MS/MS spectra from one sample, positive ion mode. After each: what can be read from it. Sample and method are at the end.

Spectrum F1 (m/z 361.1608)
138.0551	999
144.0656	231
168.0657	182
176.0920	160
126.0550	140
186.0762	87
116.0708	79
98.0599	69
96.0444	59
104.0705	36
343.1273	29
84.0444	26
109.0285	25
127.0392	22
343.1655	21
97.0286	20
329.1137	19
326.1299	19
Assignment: Tentative composition C15H25N2O8+. Elutes at 3.8 min.
Peak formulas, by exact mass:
96.0444 = C5H6NO+
98.0599 = C5H8NO+
116.0708 = C5H10NO2+
126.0550 = C6H8NO2+
138.0551 = C7H8NO2+
144.0656 = C6H10NO3+
168.0657 = C8H10NO3+ loss of C7H15NO5
176.0920 = C7H14NO4+ loss of C8H11NO4
186.0762 = C8H12NO4+ loss of C7H13NO4
Possible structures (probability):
COC(=O)C(C)NC(=O)C(C)OC1C(O)C2COC(O2)C1NC(C)=O as [M+H]+ (in silico): 0.09
COC(=O)C(C)NC(=O)C(C)OC1C(O)C(CO)OC(O)C1NC(C)=O as [M+H-H2O]+ (in silico): 0.04
not listed: 0.87

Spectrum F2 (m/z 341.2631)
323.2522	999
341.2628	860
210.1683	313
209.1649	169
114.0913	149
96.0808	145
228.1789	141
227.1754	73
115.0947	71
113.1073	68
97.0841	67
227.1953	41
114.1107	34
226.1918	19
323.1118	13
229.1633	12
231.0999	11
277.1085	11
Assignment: Tentative composition C18H34N3O3+. What was isolated is the M+1 isotope of that ion. Elutes at 3.8 min.

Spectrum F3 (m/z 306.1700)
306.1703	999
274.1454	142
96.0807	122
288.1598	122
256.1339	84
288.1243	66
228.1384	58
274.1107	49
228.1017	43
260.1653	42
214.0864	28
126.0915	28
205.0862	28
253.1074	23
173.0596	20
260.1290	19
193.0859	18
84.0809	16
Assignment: C17H24NO4+; most likely C17H23NO4 as [M+H]+. No structure assigned. Elutes at 3.8 min.
Peak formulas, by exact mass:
84.0809 = C5H10N+
96.0807 = C6H10N+
126.0915 = C7H12NO+ loss of C10H12O3
173.0596 = C11H9O2+ loss of C6H15NO2
193.0859 = C11H13O3+ loss of C6H11NO
205.0862 = C12H13O3+ loss of C5H11NO
228.1017 = C14H14NO2+ loss of C3H10O2
228.1384 = C15H18NO+ loss of C2H6O3
256.1339 = C16H18NO2+ loss of CH6O2
260.1290 = C15H18NO3+ loss of C2H6O
260.1653 = C16H22NO2+ loss of CH2O2
288.1598 = C17H22NO3+ loss of H2O
306.1703 = precursor

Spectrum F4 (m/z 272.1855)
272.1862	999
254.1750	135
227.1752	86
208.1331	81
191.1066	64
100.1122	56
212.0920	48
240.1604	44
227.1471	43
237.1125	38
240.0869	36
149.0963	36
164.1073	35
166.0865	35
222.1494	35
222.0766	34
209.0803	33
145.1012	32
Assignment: Tentative composition C14H26NO4+. Elutes at 3.8 min.
Peak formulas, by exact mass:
100.1122 = C6H14N+ loss of C8H12O4
145.1012 = C11H13+ loss of C3H13NO4
149.0963 = C10H13O+ loss of C4H13NO3
191.1066 = C12H15O2+ loss of C2H11NO2
208.1331 = C12H18NO2+ loss of C2H8O2
222.1494 = C13H20NO2+ loss of CH6O2
240.1604 = C13H22NO3+ loss of CH4O
254.1750 = C14H24NO3+ loss of H2O
272.1862 = precursor

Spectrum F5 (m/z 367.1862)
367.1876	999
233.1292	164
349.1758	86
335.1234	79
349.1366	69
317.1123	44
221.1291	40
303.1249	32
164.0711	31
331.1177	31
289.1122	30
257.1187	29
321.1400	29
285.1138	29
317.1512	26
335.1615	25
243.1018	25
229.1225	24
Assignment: Tentative composition C18H27N2O6+. A better scan would help confirm this. Elutes at 3.9 min.

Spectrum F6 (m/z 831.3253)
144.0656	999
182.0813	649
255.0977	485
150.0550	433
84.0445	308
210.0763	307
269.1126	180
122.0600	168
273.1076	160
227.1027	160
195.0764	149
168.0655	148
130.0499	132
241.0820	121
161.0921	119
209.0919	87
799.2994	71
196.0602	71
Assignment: Tentative composition C34H51N6O18+. Elutes at 3.9 min.
Peak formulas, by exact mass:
84.0445 = C4H6NO+
122.0600 = C7H8NO+
130.0499 = C5H8NO3+
144.0656 = C6H10NO3+
150.0550 = C8H8NO2+
161.0921 = C6H13N2O3+
168.0655 = C8H10NO3+
182.0813 = C9H12NO3+
195.0764 = C9H11N2O3+
196.0602 = C9H10NO4+
209.0919 = C10H13N2O3+
210.0763 = C10H12NO4+
227.1027 = C10H15N2O4+
241.0820 = C10H13N2O5+
255.0977 = C11H15N2O5+
269.1126 = C12H17N2O5+
273.1076 = C11H17N2O6+
799.2994 = C33H47N6O17+ loss of CH4O

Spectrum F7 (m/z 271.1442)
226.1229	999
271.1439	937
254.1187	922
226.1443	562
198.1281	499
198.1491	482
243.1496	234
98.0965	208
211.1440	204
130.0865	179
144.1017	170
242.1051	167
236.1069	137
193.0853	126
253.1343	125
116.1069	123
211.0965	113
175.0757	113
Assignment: C16H19N2O2+; most likely C16H18N2O2 as [M+H]+. No structure assigned. Elutes at 4.0 min.
Peak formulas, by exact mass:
98.0965 = C6H12N+ loss of C10H7NO2
116.1069 = C6H14NO+ loss of C10H5NO
130.0865 = C6H12NO2+ loss of C10H7N
144.1017 = C7H14NO2+ loss of C9H5N
175.0757 = C11H11O2+ loss of C5H8N2
198.1281 = C14H16N+ loss of C2H3NO2
226.1229 = C15H16NO+ loss of CH3NO
236.1069 = C16H14NO+ loss of H2O + NH3
242.1051 = C14H14N2O2+•
243.1496 = C15H19N2O+ loss of CO
253.1343 = C16H17N2O+ loss of H2O
271.1439 = precursor
Possible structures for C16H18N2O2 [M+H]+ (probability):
CC=C1C2C=C(C)CC1(NC=O)c1ccc(=O)[nH]c1C2: 0.13
CC(=CCc1ccc2c(c1)NC(=O)C2=C(C)C)C(N)=O: 0.08
not listed: 0.79

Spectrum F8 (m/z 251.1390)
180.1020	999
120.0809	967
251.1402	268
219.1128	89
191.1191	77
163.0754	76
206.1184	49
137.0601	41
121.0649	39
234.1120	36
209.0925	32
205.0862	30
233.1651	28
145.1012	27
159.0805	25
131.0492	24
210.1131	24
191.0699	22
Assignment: Tentatively COC(=O)C(Cc1ccccc1)NC(=O)C(C)N or a related isomer (C13H18N2O3, [M+H]+). Elutes at 4.0 min.
Peak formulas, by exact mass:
120.0809 = C8H10N+ loss of C5H9NO3
137.0601 = C8H9O2+ loss of C5H10N2O
163.0754 = C10H11O2+ loss of C3H8N2O
180.1020 = C10H14NO2+ loss of C3H5NO
206.1184 = C12H16NO2+ loss of CH3NO
219.1128 = C12H15N2O2+ loss of CH4O
251.1402 = precursor
Possible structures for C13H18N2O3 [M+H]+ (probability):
COC(=O)C(Cc1ccccc1)NC(=O)C(C)N: 0.63
not listed: 0.37

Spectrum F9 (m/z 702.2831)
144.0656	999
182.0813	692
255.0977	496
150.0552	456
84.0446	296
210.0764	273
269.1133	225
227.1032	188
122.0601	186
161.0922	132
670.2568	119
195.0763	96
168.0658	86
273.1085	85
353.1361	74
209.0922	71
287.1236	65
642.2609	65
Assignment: Tentative composition C29H44N5O15+. Elutes at 4.0 min.
Peak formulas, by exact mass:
84.0446 = C4H6NO+
122.0601 = C7H8NO+
144.0656 = C6H10NO3+
150.0552 = C8H8NO2+
161.0922 = C6H13N2O3+
168.0658 = C8H10NO3+
182.0813 = C9H12NO3+
195.0763 = C9H11N2O3+
209.0922 = C10H13N2O3+
210.0764 = C10H12NO4+
227.1032 = C10H15N2O4+
255.0977 = C11H15N2O5+
269.1133 = C12H17N2O5+
273.1085 = C11H17N2O6+
287.1236 = C12H19N2O6+
642.2609 = C27H40N5O13+ loss of C2H4O2
670.2568 = C28H40N5O14+ loss of CH4O

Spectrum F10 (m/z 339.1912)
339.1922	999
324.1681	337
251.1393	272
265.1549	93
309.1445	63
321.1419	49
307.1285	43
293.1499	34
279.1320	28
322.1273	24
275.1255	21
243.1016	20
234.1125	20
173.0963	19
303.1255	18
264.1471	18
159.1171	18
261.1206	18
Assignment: Precursor loses C2H6O to 293.1499. Ranked ion formulas (unconfirmed): C17H27N2O5+ (score 0.87, explains 68%). The first would be C17H26N2O5 as [M+H]+. Assuming C17H27N2O5+: peaks explained: 309.1445 C15H21N2O5+, 293.1499 C15H21N2O4+, 265.1549 C14H21N2O3+, 251.1393 C13H19N2O3+, 243.1016 C15H15O3+, 234.1125 C13H16NO3+, 173.0963 C12H13O+, 159.1171 C12H15+. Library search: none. Elutes at 4.2 min.

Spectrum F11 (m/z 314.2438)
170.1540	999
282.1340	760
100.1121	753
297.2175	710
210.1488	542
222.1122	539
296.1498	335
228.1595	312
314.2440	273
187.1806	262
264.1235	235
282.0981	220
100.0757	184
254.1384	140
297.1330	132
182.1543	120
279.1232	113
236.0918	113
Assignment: C16H32N3O3+; most likely C16H31N3O3 as [M+H]+. No structure assigned. Elutes at 4.4 min.
Peak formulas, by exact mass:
100.0757 = C5H10NO+
100.1121 = C6H14N+
170.1540 = C10H20NO+ loss of C6H12N2O2
182.1543 = C11H20NO+ loss of C5H12N2O2
187.1806 = C10H23N2O+ loss of C6H9NO2
210.1488 = C12H20NO2+ loss of C4H12N2O
228.1595 = C12H22NO3+ loss of C4H10N2
297.2175 = C16H29N2O3+ loss of NH3
314.2440 = precursor

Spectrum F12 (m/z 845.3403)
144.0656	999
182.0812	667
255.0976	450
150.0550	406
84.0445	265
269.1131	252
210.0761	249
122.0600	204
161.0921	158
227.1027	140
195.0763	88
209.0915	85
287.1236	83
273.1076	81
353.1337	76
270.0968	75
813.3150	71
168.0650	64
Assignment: Fragments with one fitting formula: 161.0921 C6H13N2O3+, 144.0656 C6H10NO3+, 122.0600 C7H8NO+, 84.0445 C4H6NO+. No confident formula. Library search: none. Elutes at 4.4 min.

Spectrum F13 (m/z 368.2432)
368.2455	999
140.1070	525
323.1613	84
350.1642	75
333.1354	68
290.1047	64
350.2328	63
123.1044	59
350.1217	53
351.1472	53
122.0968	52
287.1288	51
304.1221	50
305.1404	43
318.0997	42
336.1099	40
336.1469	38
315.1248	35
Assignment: C20H34NO5+; most likely C20H33NO5 as [M+H]+. No structure assigned. Elutes at 4.4 min.
Peak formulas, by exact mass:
122.0968 = C8H12N+
140.1070 = C8H14NO+
350.2328 = C20H32NO4+ loss of H2O
368.2455 = precursor

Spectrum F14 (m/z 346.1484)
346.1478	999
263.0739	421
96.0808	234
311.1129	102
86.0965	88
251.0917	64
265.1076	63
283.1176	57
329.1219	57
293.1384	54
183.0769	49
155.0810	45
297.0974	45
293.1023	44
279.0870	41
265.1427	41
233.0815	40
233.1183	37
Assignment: Reads as metal adduct ion. Elutes at 4.5 min.

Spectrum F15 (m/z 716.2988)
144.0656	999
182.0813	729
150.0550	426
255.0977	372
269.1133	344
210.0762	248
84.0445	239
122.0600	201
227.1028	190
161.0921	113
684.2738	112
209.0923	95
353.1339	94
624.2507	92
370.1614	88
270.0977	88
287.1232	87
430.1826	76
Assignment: Tentative composition C30H46N5O15+. Elutes at 4.5 min.
Peak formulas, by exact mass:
84.0445 = C4H6NO+
122.0600 = C7H8NO+
144.0656 = C6H10NO3+
150.0550 = C8H8NO2+
161.0921 = C6H13N2O3+
182.0813 = C9H12NO3+
209.0923 = C10H13N2O3+
210.0762 = C10H12NO4+
227.1028 = C10H15N2O4+
255.0977 = C11H15N2O5+
269.1133 = C12H17N2O5+
287.1232 = C12H19N2O6+
353.1339 = C16H21N2O7+
370.1614 = C16H24N3O7+
430.1826 = C18H28N3O9+
624.2507 = C27H38N5O12+ loss of C3H8O3
684.2738 = C29H42N5O14+ loss of CH4O

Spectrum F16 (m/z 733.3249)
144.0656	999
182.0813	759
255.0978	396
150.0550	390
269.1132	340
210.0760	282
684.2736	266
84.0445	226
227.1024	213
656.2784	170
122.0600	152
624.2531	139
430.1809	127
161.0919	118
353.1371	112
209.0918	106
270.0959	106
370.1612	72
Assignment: C30H49N6O15+; most likely C30H45N5O15 as [M+NH4]+. No structure assigned. Elutes at 4.5 min.
Peak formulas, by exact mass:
84.0445 = C4H6NO+
122.0600 = C7H8NO+
144.0656 = C6H10NO3+
150.0550 = C8H8NO2+
161.0919 = C6H13N2O3+
182.0813 = C9H12NO3+
209.0918 = C10H13N2O3+
210.0760 = C10H12NO4+
227.1024 = C10H15N2O4+
255.0978 = C11H15N2O5+
269.1132 = C12H17N2O5+
270.0959 = C10H14N4O5+•
353.1371 = C19H19N3O4+•
370.1612 = C16H24N3O7+
656.2784 = C28H42N5O13+ loss of C2H7NO2
684.2736 = C29H42N5O14+ loss of CH7NO

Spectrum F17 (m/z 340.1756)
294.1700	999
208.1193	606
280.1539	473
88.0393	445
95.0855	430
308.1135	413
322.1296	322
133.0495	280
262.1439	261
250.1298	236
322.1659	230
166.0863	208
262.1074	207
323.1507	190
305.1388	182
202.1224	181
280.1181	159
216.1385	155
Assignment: Precursor loses H2O to 322.1659, H2O + NH3 to 305.1388, CH2O2 to 294.1700, C2H4O2 to 280.1539. Fragments with one fitting formula: 166.0863 C9H12NO2+, 133.0495 C5H9O4+, 95.0855 C7H11+, 88.0393 C3H6NO2+. No confident formula. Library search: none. Elutes at 4.5 min.

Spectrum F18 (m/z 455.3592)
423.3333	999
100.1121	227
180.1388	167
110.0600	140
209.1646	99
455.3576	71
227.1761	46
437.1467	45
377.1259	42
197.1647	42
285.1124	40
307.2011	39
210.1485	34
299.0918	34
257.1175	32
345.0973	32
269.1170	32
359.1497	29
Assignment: Precursor loses CH4O to 423.3333. Fragments with one fitting formula: 110.0600 C6H8NO+, 100.1121 C6H14N+. Ranked ion formulas (unconfirmed): C24H47N4O4+ (score 0.40, explains 62%). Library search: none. Elutes at 4.6 min.

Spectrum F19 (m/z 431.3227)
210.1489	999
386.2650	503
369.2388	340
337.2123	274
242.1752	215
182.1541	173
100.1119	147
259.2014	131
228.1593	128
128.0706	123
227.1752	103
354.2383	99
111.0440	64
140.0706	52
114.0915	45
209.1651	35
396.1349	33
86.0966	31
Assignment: Precursor loses C2H7N to 386.2650. Fragments with one fitting formula: 140.0706 C7H10NO2+, 128.0706 C6H10NO2+, 111.0440 C6H7O2+, 100.1119 C6H14N+. Ranked ion formulas (unconfirmed): C21H43N4O5+ (score 0.31, explains 83%). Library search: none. Elutes at 4.8 min.

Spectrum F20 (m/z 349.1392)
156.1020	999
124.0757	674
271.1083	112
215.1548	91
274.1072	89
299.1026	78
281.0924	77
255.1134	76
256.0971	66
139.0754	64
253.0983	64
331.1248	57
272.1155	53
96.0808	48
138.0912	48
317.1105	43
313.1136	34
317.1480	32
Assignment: Tentative composition C17H21N2O6+. The call may need more than this one scan. Elutes at 5.0 min.
Peak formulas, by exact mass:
96.0808 = C6H10N+
124.0757 = C7H10NO+
138.0912 = C8H12NO+
139.0754 = C8H11O2+
156.1020 = C8H14NO2+ loss of C9H7NO4
215.1548 = C14H19N2+ loss of C3H2O6
255.1134 = C15H15N2O2+ loss of C2H6O4
256.0971 = C15H14NO3+ loss of C2H7NO3
271.1083 = C15H15N2O3+ loss of C2H6O3
274.1072 = C15H16NO4+ loss of C2H5NO2
281.0924 = C16H13N2O3+ loss of CH8O3
299.1026 = C16H15N2O4+ loss of CH6O2

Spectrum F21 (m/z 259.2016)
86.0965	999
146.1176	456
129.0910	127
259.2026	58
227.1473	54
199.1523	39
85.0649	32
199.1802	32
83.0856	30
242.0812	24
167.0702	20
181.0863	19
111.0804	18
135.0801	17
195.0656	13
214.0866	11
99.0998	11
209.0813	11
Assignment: Tentatively Leu-leu-ome, COC(=O)C(CC(C)C)NC(=O)C(N)CC(C)C or a related isomer (C13H26N2O3, [M+H]+). Elutes at 5.0 min.
Peak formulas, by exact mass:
86.0965 = C5H12N+ loss of C8H15NO3
129.0910 = C7H13O2+ loss of C6H14N2O
146.1176 = C7H16NO2+ loss of C6H11NO
259.2026 = precursor
Possible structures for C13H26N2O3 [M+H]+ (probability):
Leu-leu-ome, COC(=O)C(CC(C)C)NC(=O)C(N)CC(C)C: 0.51
not listed: 0.49

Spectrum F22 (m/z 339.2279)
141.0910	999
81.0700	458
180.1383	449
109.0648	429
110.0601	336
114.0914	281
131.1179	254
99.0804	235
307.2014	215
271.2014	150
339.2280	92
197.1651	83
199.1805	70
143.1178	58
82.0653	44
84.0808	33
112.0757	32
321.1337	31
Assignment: C18H31N2O4+; most likely C18H30N2O4 as [M+H]+. No structure assigned. Elutes at 5.2 min.
Peak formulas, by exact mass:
81.0700 = C6H9+
82.0653 = C5H8N+
99.0804 = C6H11O+
109.0648 = C7H9O+
110.0601 = C6H8NO+
114.0914 = C6H12NO+
131.1179 = C6H15N2O+
141.0910 = C8H13O2+ loss of C10H18N2O2
143.1178 = C7H15N2O+ loss of C11H16O3
180.1383 = C11H18NO+ loss of C7H13NO3
197.1651 = C11H21N2O+ loss of C7H10O3
199.1805 = C11H23N2O+ loss of C7H8O3
271.2014 = C14H27N2O3+ loss of C4H4O
307.2014 = C17H27N2O3+ loss of CH4O
339.2280 = precursor
Possible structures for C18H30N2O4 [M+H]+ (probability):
COC(=O)C1CCC(NC2C3CN(C(=O)OC(C)(C)C)CC32)CC1: 0.12
CCC(=O)NC1C=CC(CC(=O)NCC2CCCCC2)OC1CO: 0.06
not listed: 0.82

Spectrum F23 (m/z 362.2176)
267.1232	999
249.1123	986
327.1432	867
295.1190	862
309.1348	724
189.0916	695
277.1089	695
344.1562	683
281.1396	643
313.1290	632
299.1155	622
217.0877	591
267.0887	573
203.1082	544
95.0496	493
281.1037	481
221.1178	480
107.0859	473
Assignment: Likely calcium adduct ion: CaC12H35N4O4Na+. Elutes at 5.3 min.

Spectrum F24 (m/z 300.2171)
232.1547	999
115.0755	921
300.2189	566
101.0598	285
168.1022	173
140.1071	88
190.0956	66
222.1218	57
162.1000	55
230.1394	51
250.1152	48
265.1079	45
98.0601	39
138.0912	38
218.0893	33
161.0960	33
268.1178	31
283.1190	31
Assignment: Precursor loses C5H8 to 232.1547. Ranked ion formulas (unconfirmed): C16H30NO4+ (score 0.76, explains 65%). The first would be C16H29NO4 as [M+H]+. Assuming C16H30NO4+: fragment formulas: 232.1547 C11H22NO4+, 230.1394 C11H20NO4+, 168.1022 C9H14NO2+, 140.1071 C8H14NO+, 115.0755 C6H11O2+, 101.0598 C5H9O2+. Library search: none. Elutes at 5.3 min.

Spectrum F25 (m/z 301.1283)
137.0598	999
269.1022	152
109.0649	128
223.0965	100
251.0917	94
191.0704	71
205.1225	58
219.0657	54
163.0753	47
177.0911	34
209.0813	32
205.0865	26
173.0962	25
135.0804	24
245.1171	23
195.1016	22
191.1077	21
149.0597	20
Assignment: C14H21O7+; most likely C14H20O7 as [M+H]+. No structure assigned. Elutes at 5.4 min.
Peak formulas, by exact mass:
109.0649 = C7H9O+ loss of C7H12O6
137.0598 = C8H9O2+ loss of C6H12O5
163.0753 = C10H11O2+ loss of C4H10O5
191.0704 = C11H11O3+ loss of C3H10O4
205.1225 = C13H17O2+ loss of CH4O5
219.0657 = C12H11O4+ loss of C2H10O3
223.0965 = C12H15O4+ loss of C2H6O3
251.0917 = C13H15O5+ loss of CH6O2
269.1022 = C13H17O6+ loss of CH4O
Possible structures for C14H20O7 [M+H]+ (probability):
COC12CC3OC(C)(C1O)C1(O2)C(C)OC(=O)CC31OC: 0.12
not listed: 0.88

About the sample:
Source given for the study: environmental samples
MS platform: Q Exactive
Preparation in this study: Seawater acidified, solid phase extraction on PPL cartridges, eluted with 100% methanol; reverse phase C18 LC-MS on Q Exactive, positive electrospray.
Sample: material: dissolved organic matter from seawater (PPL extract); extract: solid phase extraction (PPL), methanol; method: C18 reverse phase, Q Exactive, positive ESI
Title: Lab ETNP 2017 and 2018
